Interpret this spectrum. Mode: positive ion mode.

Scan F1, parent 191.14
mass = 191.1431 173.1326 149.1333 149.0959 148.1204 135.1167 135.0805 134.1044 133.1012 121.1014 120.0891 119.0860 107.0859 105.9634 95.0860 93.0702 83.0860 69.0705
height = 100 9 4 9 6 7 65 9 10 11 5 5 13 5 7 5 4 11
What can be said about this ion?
Low-mass fragments fit 135.1167 C10H15+, 95.0860 C7H11+, 83.0860 C6H11+, 69.0705 C5H9+. Retention 263 s.

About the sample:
Organism or sample type: Euphorbiaceae
MS platform: Q-Exactive Plus
Preparation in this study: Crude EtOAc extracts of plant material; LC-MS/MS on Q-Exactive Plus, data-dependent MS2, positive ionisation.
Setting: New Caledonia
Extract: ethyl acetate
Method: Q-Exactive Plus, ddMS2, positive mode
Material: plant crude extract
Study: New Caledonian Euphorbiaceae part2
